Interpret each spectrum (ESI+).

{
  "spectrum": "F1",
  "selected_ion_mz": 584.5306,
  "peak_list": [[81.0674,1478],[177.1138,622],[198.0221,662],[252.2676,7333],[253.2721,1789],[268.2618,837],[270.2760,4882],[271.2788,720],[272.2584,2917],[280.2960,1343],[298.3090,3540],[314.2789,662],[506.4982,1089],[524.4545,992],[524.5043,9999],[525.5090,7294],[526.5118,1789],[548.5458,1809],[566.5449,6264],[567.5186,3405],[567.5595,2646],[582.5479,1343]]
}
Losses from the precursor: C2H4O2 to 524.5043. Retention 9.8 min.

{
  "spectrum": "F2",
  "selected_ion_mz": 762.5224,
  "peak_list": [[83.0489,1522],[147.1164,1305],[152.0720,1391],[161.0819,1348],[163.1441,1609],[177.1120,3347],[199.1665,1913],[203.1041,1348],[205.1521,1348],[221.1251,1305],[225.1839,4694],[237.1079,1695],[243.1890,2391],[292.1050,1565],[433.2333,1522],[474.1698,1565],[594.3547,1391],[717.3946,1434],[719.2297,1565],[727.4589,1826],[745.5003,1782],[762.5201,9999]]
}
Fragments with one fitting formula: 147.1164 C11H15+, 83.0489 C5H7O+. Retention 4.8 min.

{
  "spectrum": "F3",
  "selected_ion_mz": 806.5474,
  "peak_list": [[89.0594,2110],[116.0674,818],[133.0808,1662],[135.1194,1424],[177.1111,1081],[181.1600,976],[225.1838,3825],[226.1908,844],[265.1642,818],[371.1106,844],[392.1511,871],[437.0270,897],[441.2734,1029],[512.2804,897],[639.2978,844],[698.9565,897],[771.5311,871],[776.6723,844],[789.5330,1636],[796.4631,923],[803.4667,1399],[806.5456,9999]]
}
Fragments with one fitting formula: 89.0594 C4H9O2+. Possible markers: 89.0594 (polyethylene glycol unit). Retention 4.8 min.

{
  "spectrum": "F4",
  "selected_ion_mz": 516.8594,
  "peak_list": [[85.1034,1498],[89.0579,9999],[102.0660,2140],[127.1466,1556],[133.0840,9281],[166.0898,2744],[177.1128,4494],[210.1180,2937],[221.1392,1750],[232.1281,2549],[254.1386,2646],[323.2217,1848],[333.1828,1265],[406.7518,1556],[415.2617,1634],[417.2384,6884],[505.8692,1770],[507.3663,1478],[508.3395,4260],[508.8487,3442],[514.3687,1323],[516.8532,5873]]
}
Fragments with one fitting formula: 127.1466 C9H19+, 89.0579 C4H9O2+. Possible markers: 89.0579 (polyethylene glycol unit). Retention 6.7 min.

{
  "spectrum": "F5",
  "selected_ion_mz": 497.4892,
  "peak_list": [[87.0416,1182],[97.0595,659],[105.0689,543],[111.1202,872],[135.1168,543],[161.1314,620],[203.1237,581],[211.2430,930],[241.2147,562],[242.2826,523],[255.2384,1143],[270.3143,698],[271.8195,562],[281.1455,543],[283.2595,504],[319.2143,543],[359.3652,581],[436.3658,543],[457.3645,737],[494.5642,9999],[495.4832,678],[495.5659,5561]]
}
Fragments with one fitting formula: 161.1314 C12H17+, 135.1168 C10H15+, 105.0689 C8H9+. Retention 10.2 min.

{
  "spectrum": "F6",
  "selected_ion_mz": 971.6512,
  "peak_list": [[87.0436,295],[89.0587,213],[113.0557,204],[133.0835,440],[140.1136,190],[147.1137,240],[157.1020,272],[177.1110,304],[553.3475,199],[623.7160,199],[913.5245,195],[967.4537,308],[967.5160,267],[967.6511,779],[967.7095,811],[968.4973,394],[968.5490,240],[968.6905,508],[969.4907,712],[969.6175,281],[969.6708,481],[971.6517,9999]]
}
Fragments with one fitting formula: 89.0587 C4H9O2+, 87.0436 C4H7O2+. Possible markers: 89.0587 (polyethylene glycol unit). Retention 6.7 min.

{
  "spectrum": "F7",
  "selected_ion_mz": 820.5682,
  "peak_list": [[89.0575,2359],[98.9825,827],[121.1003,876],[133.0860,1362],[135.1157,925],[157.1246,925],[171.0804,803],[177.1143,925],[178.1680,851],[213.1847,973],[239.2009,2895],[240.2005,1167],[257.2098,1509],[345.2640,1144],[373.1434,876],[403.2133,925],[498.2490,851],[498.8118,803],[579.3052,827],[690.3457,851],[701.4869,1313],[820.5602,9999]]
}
Best ion formula, uncertain: C48H79NNaO8+. This ion alone may not settle the call. Retention 5.1 min.

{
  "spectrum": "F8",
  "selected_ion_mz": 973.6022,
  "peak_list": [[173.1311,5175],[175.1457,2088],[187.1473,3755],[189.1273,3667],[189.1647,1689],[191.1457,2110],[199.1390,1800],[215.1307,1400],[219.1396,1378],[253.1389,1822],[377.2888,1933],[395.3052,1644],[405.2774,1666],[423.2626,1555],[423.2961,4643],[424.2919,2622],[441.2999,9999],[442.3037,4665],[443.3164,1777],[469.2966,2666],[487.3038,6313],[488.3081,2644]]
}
Best ion formula, uncertain: C58H85O12+. Retention 4.8 min.
Assigned peaks: 487.3038 = C29H43O6+; 469.2966 = C22H45O10+; 441.2999 = C21H45O9+; 424.2919 = C28H40O3+•; 423.2626 = C31H35O+; 405.2774 = C28H37O2+; 377.2888 = C20H41O6+; 189.1273 = C13H17O+; 187.1473 = C14H19+; 175.1457 = C13H19+; 173.1311 = C13H17+

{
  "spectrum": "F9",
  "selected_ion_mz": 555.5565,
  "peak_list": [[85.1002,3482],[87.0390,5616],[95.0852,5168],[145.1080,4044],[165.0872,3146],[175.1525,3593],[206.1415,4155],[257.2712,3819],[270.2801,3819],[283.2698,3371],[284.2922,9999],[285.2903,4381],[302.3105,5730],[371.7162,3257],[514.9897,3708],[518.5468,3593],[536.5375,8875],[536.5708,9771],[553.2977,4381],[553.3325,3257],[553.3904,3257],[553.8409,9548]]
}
Fragments with one fitting formula: 95.0852 C7H11+, 85.1002 C6H13+. Retention 10.4 min.

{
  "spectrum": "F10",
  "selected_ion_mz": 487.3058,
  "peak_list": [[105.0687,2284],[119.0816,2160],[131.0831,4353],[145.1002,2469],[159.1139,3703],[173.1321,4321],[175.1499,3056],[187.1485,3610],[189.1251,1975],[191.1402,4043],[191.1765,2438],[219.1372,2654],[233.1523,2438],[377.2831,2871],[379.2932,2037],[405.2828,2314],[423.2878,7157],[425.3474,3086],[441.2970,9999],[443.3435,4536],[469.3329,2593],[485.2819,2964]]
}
Best ion formula, uncertain: C29H43O6+. Retention 4.8 min.

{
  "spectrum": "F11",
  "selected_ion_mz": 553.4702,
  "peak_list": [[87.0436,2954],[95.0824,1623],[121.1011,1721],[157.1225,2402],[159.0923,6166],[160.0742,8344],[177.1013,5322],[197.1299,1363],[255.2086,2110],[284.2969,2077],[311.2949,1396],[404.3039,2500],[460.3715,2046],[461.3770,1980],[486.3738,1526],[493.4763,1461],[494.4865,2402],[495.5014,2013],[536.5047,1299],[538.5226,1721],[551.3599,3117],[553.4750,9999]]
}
Fragments with one fitting formula: 121.1011 C9H13+, 87.0436 C4H7O2+. Retention 9.7 min.

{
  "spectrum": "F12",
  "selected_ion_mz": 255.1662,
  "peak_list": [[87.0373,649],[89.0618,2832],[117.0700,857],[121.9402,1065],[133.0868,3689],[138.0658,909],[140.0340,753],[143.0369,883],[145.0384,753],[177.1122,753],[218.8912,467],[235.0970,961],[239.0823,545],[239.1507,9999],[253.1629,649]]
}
Unknown. Retention 1.8 min.

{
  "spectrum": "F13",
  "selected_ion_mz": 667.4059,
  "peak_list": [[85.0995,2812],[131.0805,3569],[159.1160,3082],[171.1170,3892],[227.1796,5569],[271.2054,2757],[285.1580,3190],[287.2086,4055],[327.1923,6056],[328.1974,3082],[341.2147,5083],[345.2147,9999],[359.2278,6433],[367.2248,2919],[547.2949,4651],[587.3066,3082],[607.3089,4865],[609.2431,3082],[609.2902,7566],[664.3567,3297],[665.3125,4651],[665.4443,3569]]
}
Fragments with one fitting formula: 159.1160 C12H15+, 85.0995 C6H13+. Retention 5.7 min.

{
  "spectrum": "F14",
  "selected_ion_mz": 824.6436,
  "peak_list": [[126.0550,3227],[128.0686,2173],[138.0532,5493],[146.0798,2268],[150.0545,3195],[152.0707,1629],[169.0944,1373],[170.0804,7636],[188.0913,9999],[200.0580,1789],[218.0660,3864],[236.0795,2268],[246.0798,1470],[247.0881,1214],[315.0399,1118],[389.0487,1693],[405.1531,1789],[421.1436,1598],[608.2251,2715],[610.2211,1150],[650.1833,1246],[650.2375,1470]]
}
Fragments with one fitting formula: 170.0804 C8H12NO3+, 146.0798 C6H12NO3+, 126.0550 C6H8NO2+. Retention 2.2 min.

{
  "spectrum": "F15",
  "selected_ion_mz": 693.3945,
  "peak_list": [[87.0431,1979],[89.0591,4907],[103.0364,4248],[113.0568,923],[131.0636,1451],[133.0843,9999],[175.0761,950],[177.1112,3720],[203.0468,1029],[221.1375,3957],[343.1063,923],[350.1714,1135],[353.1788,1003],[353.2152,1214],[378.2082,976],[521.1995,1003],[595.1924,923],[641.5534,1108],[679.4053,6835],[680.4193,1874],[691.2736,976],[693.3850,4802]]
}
Fragments with one fitting formula: 89.0591 C4H9O2+, 87.0431 C4H7O2+. Possible markers: 89.0591 (polyethylene glycol unit). Retention 3.1 min.

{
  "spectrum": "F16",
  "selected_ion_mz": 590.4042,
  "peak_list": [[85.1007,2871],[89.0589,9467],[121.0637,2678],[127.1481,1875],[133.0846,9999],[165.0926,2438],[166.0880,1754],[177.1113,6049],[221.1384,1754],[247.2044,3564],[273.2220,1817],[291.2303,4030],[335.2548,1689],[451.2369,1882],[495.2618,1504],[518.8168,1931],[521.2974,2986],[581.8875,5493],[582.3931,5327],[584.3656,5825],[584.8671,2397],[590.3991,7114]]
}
Fragments with one fitting formula: 127.1481 C9H19+, 89.0589 C4H9O2+, 85.1007 C6H13+. Possible markers: 89.0589 (polyethylene glycol unit). Tentative formulas, best first: C31H60NO7S+ (65% of fragment height). Retention 6.2 min.

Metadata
Organism or sample type: Homo sapiens
MS platform: maXis
Preparation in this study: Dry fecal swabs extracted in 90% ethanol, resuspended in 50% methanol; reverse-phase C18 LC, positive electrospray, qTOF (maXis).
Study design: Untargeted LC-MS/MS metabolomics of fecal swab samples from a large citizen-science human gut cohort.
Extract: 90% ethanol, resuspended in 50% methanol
Material: feces
Dataset: AmericanGut3K dataset
Keywords: Fecal
